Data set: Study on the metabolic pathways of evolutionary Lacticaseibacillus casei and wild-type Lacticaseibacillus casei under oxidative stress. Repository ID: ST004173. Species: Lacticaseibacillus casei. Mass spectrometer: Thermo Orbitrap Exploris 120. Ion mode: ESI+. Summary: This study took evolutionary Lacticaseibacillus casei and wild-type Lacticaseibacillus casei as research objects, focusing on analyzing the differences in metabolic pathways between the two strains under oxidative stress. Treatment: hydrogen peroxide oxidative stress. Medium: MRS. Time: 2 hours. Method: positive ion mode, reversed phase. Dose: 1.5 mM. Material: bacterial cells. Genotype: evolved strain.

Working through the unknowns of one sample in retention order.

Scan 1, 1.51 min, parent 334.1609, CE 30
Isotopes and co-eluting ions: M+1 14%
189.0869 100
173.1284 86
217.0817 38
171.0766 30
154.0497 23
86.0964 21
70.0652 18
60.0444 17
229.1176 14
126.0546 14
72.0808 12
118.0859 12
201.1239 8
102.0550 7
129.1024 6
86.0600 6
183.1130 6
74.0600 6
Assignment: [M+H]+ of C13H23N3O7; a weak lead is Ser-Glu-Val, CC(C)C(NC(=O)C(CCC(=O)O)NC(=O)C(N)CO)C(=O)O or something close to it. (p = 0.50).
Annotated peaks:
60.0444: C2H6NO+
70.0652: C4H8N+
72.0808: C4H10N+
74.0600: C3H8NO+
86.0600: C4H8NO+
86.0964: C5H12N+
102.0550: C4H8NO2+
118.0859: C5H12NO2+
126.0546: C6H8NO2+
129.1024: C6H13N2O+
154.0497: C7H8NO3+
171.0766: C7H11N2O3+
173.1284: C8H17N2O2+
183.1130: C9H15N2O2+
189.0869: C7H13N2O4+
201.1239: C9H17N2O3+
217.0817: C8H13N2O5+
229.1176: C10H17N2O4+
Structure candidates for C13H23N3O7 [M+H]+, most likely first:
Ser-Glu-Val, CC(C)C(NC(=O)C(CCC(=O)O)NC(=O)C(N)CO)C(=O)O (23%)
Asp-Thr-Val, CC(C)C(NC(=O)C(NC(=O)C(N)CC(=O)O)C(C)O)C(=O)O (4%)
not listed (73%)

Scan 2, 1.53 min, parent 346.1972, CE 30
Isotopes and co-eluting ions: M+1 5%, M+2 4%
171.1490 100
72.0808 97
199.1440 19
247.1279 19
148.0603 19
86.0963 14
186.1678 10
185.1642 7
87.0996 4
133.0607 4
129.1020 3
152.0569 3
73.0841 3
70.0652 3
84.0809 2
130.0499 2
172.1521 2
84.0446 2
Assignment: [M+H]+ of C15H27N3O6; a weak lead is Val-Val-Glu, CC(C)C(N)C(=O)NC(C(=O)NC(CCC(=O)O)C(=O)O)C(C)C or something close to it. Likely class: Polypeptides. (p = 0.64).
Annotated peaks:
72.0808: C4H10N+
86.0963: C5H12N+
148.0603: C5H10NO4+
171.1490: C9H19N2O+
185.1642: C10H21N2O+
199.1440: C10H19N2O2+
247.1279: C10H19N2O5+ loss of C5H9NO
Structure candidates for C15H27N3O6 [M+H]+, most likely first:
Val-Val-Glu, CC(C)C(N)C(=O)NC(C(=O)NC(CCC(=O)O)C(=O)O)C(C)C (64%)
not listed (36%)

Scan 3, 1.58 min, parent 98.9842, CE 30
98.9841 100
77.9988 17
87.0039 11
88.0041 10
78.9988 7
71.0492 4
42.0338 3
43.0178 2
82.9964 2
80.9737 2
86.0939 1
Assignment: Unknown. The spectrum may be mixed.

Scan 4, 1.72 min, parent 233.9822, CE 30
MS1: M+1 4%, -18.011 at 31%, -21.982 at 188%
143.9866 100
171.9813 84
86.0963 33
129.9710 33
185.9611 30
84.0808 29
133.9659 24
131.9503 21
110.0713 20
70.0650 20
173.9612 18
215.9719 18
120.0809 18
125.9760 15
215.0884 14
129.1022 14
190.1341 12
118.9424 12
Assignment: Reads as inorganic or metal-containing ion. (p = 0.80)

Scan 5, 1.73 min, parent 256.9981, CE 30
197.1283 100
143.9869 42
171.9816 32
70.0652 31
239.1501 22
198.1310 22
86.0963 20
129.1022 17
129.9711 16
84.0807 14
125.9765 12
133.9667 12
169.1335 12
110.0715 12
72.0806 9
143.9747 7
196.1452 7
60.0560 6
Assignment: No confident match or formula.

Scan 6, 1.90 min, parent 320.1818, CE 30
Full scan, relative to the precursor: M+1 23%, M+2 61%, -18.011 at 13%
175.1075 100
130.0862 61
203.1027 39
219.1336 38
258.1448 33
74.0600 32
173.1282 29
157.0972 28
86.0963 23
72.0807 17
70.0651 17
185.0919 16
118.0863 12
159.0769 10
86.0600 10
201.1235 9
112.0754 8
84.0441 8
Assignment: [M+H]+ of C13H25N3O6; a weak lead is Thr-Thr-Val, CC(C)C(NC(=O)C(NC(=O)C(N)C(C)O)C(C)O)C(=O)O or something close to it. (p = 0.56).
Annotated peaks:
70.0651: C4H8N+
72.0807: C4H10N+
74.0600: C3H8NO+
84.0441: C4H6NO+
86.0600: C4H8NO+
86.0963: C5H12N+
112.0754: C6H10NO+
118.0863: C5H12NO2+
130.0862: C6H12NO2+
157.0972: C7H13N2O2+
159.0769: C6H11N2O3+
173.1282: C8H17N2O2+
175.1075: C7H15N2O3+
185.0919: C8H13N2O3+
201.1235: C9H17N2O3+
203.1027: C8H15N2O4+
219.1336: C9H19N2O4+
258.1448: C11H20N3O4+ loss of C2H6O2
Structure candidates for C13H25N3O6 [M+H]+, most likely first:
Thr-Thr-Val, CC(C)C(NC(=O)C(NC(=O)C(N)C(C)O)C(C)O)C(=O)O (56%)
not listed (44%)

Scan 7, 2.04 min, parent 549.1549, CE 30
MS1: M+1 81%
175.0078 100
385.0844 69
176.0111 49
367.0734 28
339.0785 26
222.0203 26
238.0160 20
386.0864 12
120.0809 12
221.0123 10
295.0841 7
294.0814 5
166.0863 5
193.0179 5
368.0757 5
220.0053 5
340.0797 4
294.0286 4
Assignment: Fragments with one fitting formula: 166.0863 C9H12NO2+, 120.0809 C8H10N+.

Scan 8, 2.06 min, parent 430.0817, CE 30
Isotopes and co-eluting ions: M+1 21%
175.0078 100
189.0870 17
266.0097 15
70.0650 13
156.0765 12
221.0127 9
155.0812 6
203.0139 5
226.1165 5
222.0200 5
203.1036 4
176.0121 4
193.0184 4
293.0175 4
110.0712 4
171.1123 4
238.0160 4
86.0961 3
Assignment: Fragments with one fitting formula: 156.0765 C6H10N3O2+, 155.0812 C7H11N2O2+, 70.0650 C4H8N+.

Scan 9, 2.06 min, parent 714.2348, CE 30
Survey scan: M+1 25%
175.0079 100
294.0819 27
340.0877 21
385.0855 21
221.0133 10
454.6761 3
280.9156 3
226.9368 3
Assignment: Formula candidates: C30H40N3O17+ (score 0.48, explains 84%).

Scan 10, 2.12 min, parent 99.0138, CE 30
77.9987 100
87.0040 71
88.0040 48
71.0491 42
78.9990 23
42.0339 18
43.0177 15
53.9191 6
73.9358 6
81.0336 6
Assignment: Unassigned. The spectrum may be mixed.

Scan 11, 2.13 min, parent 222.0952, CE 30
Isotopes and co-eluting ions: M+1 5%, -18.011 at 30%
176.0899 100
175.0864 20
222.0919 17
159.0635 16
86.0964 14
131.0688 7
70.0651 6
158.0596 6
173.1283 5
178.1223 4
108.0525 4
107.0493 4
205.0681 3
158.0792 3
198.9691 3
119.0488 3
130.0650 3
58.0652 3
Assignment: Composition C11H13N2O3+; not identified further. The selected precursor is its M+1 isotope peak.

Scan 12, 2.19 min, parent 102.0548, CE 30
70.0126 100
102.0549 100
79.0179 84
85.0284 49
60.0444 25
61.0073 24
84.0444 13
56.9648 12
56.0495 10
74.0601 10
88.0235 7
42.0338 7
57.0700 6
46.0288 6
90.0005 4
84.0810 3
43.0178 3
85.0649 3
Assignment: C4H8NO2+; most likely C4H7NO2 as [M+H]+. No structure assigned. The spectrum may be mixed.

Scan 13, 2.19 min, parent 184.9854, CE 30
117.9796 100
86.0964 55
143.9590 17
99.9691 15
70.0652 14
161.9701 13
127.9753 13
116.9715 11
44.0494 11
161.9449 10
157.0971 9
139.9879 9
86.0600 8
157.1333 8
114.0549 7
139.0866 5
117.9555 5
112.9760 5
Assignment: No annotation. The spectrum may be mixed.

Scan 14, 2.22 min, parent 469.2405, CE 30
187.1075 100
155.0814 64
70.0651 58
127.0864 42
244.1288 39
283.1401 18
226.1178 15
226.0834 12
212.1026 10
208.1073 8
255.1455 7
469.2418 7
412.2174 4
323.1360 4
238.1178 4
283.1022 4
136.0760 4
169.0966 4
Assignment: [M+H]+ of C20H32N6O7; a weak lead is CC(NC(=O)C1CCCN1C(=O)CNC(=O)C(C)NC(=O)C1CCCN1C(=O)CN)C(=O)O or something close to it. Likely class: Polypeptides. (p = 0.67).
Annotated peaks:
70.0651: C4H8N+
127.0864: C6H11N2O+
155.0814: C7H11N2O2+
187.1075: C8H15N2O3+
208.1073: C10H14N3O2+
212.1026: C9H14N3O3+
226.0834: C11H14O5+•
226.1178: C10H16N3O3+
238.1178: C11H16N3O3+
244.1288: C10H18N3O4+
255.1455: C11H19N4O3+
283.1401: C12H19N4O4+
469.2418: C20H33N6O7+ precursor
Structure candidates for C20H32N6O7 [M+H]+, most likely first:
CC(NC(=O)C1CCCN1C(=O)CNC(=O)C(C)NC(=O)C1CCCN1C(=O)CN)C(=O)O (67%)
not listed (33%)

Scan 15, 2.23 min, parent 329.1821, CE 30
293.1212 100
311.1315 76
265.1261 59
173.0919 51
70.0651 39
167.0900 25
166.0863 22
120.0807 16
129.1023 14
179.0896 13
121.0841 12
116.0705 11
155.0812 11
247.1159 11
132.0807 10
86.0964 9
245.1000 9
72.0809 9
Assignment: C14H25N4O5+; most likely C14H24N4O5 as [M+H]+. No structure assigned. (p = 0.78) The spectrum may be mixed.
Annotated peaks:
70.0651: C4H8N+
72.0809: C4H10N+
86.0964: C5H12N+
116.0705: C5H10NO2+
120.0807: C8H10N+
129.1023: C6H13N2O+
132.0807: C9H10N+
155.0812: C7H11N2O2+
166.0863: C9H12NO2+
173.0919: C7H13N2O3+

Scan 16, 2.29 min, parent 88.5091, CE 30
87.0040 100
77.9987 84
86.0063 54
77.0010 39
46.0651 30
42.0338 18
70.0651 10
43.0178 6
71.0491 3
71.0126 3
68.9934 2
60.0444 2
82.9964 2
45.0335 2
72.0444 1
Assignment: No annotation. The spectrum may be mixed.

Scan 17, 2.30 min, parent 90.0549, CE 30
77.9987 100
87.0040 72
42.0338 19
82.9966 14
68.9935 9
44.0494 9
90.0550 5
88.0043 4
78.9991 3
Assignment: Composition C3H8NO2+; not identified further. Much of the strong signal is not assigned to this ion. The spectrum may be mixed.

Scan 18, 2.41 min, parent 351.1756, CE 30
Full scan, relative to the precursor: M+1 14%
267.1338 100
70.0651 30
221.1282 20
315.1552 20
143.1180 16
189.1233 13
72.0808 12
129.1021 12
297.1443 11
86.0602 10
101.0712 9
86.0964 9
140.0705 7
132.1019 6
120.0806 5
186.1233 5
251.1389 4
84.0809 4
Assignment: C14H27N2O8+; most likely C14H26N2O8 as [M+H]+. No structure assigned. Likely class: Carboxylic acids and derivatives. (p = 0.89).
Annotated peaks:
70.0651: C4H8N+
72.0808: C4H10N+
86.0602: C4H8NO+
86.0964: C5H12N+
101.0712: C4H9N2O+
120.0806: C8H10N+
129.1021: C6H13N2O+
132.1019: C6H14NO2+
140.0705: C7H10NO2+
143.1180: C7H15N2O+
189.1233: C8H17N2O3+
221.1282: C12H17N2O2+
251.1389: C13H19N2O3+
267.1338: C13H19N2O4+ loss of CH8O4
297.1443: C14H21N2O5+ loss of 3 H2O
315.1552: C14H23N2O6+ loss of 2 H2O

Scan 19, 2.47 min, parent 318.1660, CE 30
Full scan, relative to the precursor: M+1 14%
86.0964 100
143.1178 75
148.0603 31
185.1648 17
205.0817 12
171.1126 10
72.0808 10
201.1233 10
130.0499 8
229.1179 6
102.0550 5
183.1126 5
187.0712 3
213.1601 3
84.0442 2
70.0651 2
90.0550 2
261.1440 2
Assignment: [M+H]+ of C13H23N3O6; a weak lead is Leu-Gly-Glu, CC(C)CC(N)C(=O)NCC(=O)NC(CCC(=O)O)C(=O)O or something close to it. Likely class: Polypeptides. (p = 0.51).
Annotated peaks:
72.0808: C4H10N+
86.0964: C5H12N+
102.0550: C4H8NO2+
130.0499: C5H8NO3+
143.1178: C7H15N2O+
148.0603: C5H10NO4+
171.1126: C8H15N2O2+
183.1126: C9H15N2O2+
185.1648: C10H21N2O+
201.1233: C9H17N2O3+
205.0817: C7H13N2O5+
229.1179: C10H17N2O4+ loss of C3H7NO2

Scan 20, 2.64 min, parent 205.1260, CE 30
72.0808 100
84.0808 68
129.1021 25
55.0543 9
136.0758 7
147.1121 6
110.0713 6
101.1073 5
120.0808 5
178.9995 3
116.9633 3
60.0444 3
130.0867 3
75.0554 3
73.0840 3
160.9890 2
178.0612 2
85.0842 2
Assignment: Fragments with one fitting formula: 129.1021 C6H13N2O+, 55.0543 C4H7+.

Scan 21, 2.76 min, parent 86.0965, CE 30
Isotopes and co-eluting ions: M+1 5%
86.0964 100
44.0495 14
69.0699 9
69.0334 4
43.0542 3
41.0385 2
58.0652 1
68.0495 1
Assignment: C5H12N+; most likely C5H11N as [M+H]+. No structure assigned. (p = 0.77).
Annotated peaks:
41.0385: C3H5+ loss of C2H7N
43.0542: C3H7+ loss of C2H5N
44.0495: C2H6N+ loss of C3H6
58.0652: C3H8N+ loss of C2H4
69.0699: C5H9+ loss of NH3
86.0964: C5H12N+ precursor
Structure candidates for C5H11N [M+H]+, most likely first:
3-methylbutan-1-imine, CC(C)CC=N (4%)
Piperidine, C1CCNCC1 (4%)
2-Methylpyrrolidine, CC1CCCN1 (4%)
not listed (88%)

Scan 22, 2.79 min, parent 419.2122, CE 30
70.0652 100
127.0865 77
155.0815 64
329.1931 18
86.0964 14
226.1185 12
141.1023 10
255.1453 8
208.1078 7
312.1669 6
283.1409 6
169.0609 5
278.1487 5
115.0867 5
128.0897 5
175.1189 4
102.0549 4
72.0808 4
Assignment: Fragments with one fitting formula: 169.0609 C7H9N2O3+, 155.0815 C7H11N2O2+, 141.1023 C7H13N2O+, 127.0865 C6H11N2O+, 86.0964 C5H12N+, 70.0652 C4H8N+. Often a marker: 70.0652 (proline immonium); isomers are possible. The spectrum may be mixed.

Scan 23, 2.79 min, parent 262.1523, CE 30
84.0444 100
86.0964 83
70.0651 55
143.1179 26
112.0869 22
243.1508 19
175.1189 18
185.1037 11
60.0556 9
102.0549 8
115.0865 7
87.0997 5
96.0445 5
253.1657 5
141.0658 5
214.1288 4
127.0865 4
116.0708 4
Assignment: Fragments with one fitting formula: 143.1179 C7H15N2O+, 115.0865 C5H11N2O+, 112.0869 C5H10N3+, 102.0549 C4H8NO2+, 96.0445 C5H6NO+, 86.0964 C5H12N+, 84.0444 C4H6NO+, 70.0651 C4H8N+. Often a marker: 86.0964 (leucine or isoleucine immonium), 84.0444 (glutamate or glutamine fragment), 70.0651 (proline immonium); isomers are possible.

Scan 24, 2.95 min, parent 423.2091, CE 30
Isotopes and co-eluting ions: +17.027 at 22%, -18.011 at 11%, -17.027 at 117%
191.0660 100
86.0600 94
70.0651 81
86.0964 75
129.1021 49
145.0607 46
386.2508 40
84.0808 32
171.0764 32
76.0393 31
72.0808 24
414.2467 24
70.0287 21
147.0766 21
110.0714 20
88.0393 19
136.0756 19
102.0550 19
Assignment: Fragments with one fitting formula: 171.0764 C7H11N2O3+, 147.0766 C5H11N2O3+, 145.0607 C5H9N2O3+, 136.0756 C8H10NO+, 129.1021 C6H13N2O+, 110.0714 C5H8N3+, 102.0550 C4H8NO2+, 88.0393 C3H6NO2+, 86.0964 C5H12N+, 86.0600 C4H8NO+, 84.0808 C5H10N+, 76.0393 C2H6NO2+, 72.0808 C4H10N+, 70.0651 C4H8N+, 70.0287 C3H4NO+. Often a marker: 136.0756 (tyrosine immonium), 110.0714 (histidine immonium), 86.0964 (leucine or isoleucine immonium); isomers are possible.

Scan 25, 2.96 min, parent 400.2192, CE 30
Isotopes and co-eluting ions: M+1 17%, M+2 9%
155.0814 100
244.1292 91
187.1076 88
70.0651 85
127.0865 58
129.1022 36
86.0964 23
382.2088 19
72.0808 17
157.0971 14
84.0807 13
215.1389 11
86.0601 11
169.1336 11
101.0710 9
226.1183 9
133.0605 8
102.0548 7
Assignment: Reads as multiply charged ion. Another ion of the same compound would help confirm this. (p = 0.90)
